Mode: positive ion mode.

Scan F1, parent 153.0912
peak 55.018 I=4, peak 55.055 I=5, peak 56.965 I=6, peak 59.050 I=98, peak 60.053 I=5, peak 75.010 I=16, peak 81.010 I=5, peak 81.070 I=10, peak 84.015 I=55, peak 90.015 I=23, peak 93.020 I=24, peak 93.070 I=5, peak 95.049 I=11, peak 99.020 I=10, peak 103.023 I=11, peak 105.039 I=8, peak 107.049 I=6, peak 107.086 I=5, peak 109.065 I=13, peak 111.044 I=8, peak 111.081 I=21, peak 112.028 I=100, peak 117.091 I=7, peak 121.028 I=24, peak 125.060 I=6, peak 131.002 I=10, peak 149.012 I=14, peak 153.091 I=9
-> Composition C9H13O2+; not identified further. This scan alone may not settle the call. Some main peaks are unassigned, so the spectrum may be mixed. Elutes at 40 s.

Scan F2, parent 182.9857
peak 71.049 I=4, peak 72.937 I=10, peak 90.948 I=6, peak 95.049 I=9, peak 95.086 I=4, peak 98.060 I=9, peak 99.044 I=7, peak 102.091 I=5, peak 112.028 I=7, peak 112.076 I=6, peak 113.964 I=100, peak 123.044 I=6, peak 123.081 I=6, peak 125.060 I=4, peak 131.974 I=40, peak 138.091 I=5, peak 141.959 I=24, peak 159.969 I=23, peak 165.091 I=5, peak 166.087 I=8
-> Likely inorganic or metal-containing ion. Estimated probability 0.80. Elutes at 41 s.

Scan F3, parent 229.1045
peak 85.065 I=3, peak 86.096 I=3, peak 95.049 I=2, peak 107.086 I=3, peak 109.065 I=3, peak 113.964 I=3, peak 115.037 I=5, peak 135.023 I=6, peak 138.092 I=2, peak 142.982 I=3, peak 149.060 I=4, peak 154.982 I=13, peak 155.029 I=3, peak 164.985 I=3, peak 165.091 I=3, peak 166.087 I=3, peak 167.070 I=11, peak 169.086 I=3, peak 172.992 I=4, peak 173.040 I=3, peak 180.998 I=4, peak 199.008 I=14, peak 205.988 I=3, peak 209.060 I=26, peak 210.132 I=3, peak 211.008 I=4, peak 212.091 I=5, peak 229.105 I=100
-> Small ions: 86.096 C5H12N+. Elutes at 41 s.

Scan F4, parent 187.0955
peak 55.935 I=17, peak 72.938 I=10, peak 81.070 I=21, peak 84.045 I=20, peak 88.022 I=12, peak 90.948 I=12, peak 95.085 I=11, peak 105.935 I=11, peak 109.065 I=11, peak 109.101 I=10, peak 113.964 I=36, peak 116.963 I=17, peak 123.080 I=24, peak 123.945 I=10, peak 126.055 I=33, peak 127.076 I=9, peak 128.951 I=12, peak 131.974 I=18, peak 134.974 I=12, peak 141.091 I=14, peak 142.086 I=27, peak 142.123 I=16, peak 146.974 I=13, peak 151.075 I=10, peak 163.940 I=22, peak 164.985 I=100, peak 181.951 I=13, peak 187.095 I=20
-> Tentative composition C9H15O4+. This scan alone may not settle the call. Some main peaks are unassigned, so the spectrum may be mixed. Elutes at 42 s.

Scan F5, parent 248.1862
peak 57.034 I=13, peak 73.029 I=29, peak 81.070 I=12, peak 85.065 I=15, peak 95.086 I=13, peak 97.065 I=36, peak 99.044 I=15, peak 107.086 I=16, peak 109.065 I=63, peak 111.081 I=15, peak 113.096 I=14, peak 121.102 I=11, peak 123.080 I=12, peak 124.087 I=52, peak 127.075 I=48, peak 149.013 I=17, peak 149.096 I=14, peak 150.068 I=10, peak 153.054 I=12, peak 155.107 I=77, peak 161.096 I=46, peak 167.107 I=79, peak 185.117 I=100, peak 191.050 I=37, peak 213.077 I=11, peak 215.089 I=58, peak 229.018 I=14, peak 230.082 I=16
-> C12H26NO4+; most likely C12H22O4 as [M+NH4]+. No structure assigned. Estimated probability 0.77. Elutes at 42 s.
Peak assignments: 57.034 = C3H5O+; 73.029 = C3H5O2+; 81.070 = C6H9+; 85.065 = C5H9O+; 95.086 = C7H11+; 97.065 = C6H9O+; 99.044 = C5H7O2+; 107.086 = C8H11+; 109.065 = C7H9O+; 111.081 = C7H11O+; 113.096 = C7H13O+; 121.102 = C9H13+; 123.080 = C8H11O+; 127.075 = C7H11O2+; 149.096 = C10H13O+ (C2H13NO3 lost); 155.107 = C9H15O2+ (C3H11NO2 lost); 167.107 = C10H15O2+ (C2H11NO2 lost); 185.117 = C10H17O3+ (C2H9NO lost)

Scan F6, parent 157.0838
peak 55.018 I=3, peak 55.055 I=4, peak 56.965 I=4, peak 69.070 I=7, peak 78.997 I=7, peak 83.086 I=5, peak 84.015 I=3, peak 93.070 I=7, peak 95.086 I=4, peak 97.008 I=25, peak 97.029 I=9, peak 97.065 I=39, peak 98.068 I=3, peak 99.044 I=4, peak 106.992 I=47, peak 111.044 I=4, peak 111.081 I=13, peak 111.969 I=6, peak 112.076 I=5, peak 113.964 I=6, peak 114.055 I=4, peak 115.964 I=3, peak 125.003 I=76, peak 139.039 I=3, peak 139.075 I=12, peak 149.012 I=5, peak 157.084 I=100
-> Tentative composition C6H14NaO3+. Elutes at 42 s.

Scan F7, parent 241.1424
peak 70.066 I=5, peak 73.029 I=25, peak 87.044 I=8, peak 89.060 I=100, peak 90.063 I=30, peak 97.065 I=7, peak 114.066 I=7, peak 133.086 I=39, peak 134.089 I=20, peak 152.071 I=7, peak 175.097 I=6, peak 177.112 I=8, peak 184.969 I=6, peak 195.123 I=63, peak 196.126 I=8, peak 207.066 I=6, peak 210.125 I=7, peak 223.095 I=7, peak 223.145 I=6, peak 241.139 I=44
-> Small ions: 89.060 C4H9O2+, 87.044 C4H7O2+, 73.029 C3H5O2+. Commonly read as 89.060 (polyethylene glycol unit), though other structures fit. Elutes at 43 s.

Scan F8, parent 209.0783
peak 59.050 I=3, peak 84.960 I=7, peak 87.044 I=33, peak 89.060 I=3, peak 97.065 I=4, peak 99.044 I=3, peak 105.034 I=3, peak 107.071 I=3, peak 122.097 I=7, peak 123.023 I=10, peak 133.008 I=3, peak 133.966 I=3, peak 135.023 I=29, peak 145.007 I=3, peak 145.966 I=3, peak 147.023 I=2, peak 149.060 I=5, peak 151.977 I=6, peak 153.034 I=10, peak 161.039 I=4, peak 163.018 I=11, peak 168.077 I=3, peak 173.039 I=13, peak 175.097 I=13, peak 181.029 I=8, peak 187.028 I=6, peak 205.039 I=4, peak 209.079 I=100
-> Tentative composition C9H14NaO4+. Elutes at 44 s.

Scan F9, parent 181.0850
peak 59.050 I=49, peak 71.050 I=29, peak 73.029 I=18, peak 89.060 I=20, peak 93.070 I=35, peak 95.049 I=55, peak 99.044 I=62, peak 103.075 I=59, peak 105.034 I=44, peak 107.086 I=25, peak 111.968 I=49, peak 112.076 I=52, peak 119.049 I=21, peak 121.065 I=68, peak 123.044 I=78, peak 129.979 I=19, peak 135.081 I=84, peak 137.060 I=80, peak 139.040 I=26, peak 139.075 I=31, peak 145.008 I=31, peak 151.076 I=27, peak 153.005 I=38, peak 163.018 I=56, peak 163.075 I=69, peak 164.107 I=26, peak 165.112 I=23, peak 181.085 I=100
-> C10H13O3+; most likely C10H12O3 as [M+H]+. No structure assigned. This scan alone may not settle the call. Estimated probability 0.78. Elutes at 45 s.
Peak assignments: 59.050 = C3H7O+; 71.050 = C4H7O+; 73.029 = C3H5O2+; 89.060 = C4H9O2+ (C6H4O lost); 93.070 = C7H9+ (C3H4O3 lost); 95.049 = C6H7O+ (C4H6O2 lost); 99.044 = C5H7O2+ (C5H6O lost); 105.034 = C7H5O+ (C3H8O2 lost); 107.086 = C8H11+ (C2H2O3 lost); 119.049 = C8H7O+ (C2H6O2 lost); 121.065 = C8H9O+ (C2H4O2 lost); 123.044 = C7H7O2+ (C3H6O lost); 135.081 = C9H11O+ (CH2O2 lost); 137.060 = C8H9O2+ (C2H4O lost); 139.040 = C7H7O3+ (C3H6 lost); 139.075 = C8H11O2+ (C2H2O lost); 151.076 = C9H11O2+ (CH2O lost); 163.075 = C10H11O2+ (H2O lost); 181.085 = C10H13O3+ precursor

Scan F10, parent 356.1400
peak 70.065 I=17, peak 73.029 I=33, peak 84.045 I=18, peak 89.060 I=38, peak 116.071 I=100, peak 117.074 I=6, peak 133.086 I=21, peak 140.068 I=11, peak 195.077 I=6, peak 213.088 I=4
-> Small ions: 116.071 C5H10NO2+, 89.060 C4H9O2+, 84.045 C4H6NO+, 73.029 C3H5O2+, 70.065 C4H8N+. Commonly read as 89.060 (polyethylene glycol unit), 84.045 (glutamate or glutamine fragment), 70.065 (proline immonium), though other structures fit. Elutes at 45 s.

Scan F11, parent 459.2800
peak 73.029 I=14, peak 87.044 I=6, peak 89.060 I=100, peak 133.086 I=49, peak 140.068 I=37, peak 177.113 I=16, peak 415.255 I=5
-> Likely decaethylene glycol, OCCOCCOCCOCCOCCOCCOCCOCCOCCOCCO (C20H42O11, [M+H]+). Estimated probability 0.76. Elutes at 45 s.
Peak assignments: 73.029 = C3H5O2+; 87.044 = C4H7O2+; 89.060 = C4H9O2+; 133.086 = C6H13O3+; 177.113 = C8H17O4+; 415.255 = C18H39O10+ (C2H4O lost)
Candidates for C20H42O11 [M+H]+, with the chance of each: decaethylene glycol, OCCOCCOCCOCCOCCOCCOCCOCCOCCOCCO 76%; something else 24%

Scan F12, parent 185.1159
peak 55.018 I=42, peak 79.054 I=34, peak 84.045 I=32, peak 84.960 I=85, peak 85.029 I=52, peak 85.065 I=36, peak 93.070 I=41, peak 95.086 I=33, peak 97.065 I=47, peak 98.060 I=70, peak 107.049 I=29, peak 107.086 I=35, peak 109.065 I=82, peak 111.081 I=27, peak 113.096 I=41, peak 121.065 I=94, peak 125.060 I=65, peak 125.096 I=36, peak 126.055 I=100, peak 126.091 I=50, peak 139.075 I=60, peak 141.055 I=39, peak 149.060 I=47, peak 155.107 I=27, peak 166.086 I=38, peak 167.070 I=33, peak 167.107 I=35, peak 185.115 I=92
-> Small ions: 107.086 C8H11+, 95.086 C7H11+, 93.070 C7H9+, 85.029 C4H5O2+, 79.054 C6H7+, 55.018 C3H3O+. Elutes at 45 s.

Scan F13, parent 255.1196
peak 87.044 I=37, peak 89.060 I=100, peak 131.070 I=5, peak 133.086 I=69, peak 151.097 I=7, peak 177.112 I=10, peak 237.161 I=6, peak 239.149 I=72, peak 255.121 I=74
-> Tentative composition C11H20NaO5+. This scan alone may not settle the call. Estimated probability 0.72. Elutes at 45 s.
Peak assignments: 87.044 = C4H7O2+; 89.060 = C4H9O2+; 131.070 = C6H11O3+; 133.086 = C6H13O3+; 151.097 = C6H15O4+; 177.112 = C8H17O4+ (C3H3NaO lost); 255.121 = C11H20NaO5+ precursor

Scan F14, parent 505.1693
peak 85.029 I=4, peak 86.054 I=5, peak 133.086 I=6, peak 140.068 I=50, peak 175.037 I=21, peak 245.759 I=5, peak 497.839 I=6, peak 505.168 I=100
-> Composition C23H30NaO11+; not identified further. This scan alone may not settle the call. Elutes at 46 s.

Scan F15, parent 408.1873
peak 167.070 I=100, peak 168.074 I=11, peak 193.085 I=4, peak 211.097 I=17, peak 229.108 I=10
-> [M+NH4]+ of C17H26O10; a weak lead is COc1cc(CC(O)CO)cc(OC)c1OC1OC(CO)C(O)C(O)C1O or something close to it. Estimated probability 0.53. Elutes at 47 s.
Peak assignments: 167.070 = C9H11O3+; 193.085 = C11H13O3+; 211.097 = C11H15O4+; 229.108 = C11H17O5+
Candidates for C17H26O10 [M+NH4]+, with the chance of each: COc1cc(CC(O)CO)cc(OC)c1OC1OC(CO)C(O)C(O)C1O 53%; Todatriol glucoside, COc1cc(CC(O)COC2OC(CO)C(O)C(O)C2O)cc(O)c1OC 10%; COc1cc(CC(O)COC2OC(CO)C(O)C(O)C2O)cc(OC)c1O 6%; something else 31%

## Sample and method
Species: Homo sapiens
Mass spectrometer: Q Exactive
Sample metadata: time: day 6; method: C18 reverse phase, positive ESI, Q Exactive; extract: ethanol-water (9:1); material: feces
Keywords: SEED, untargeted metabolomics, fecal
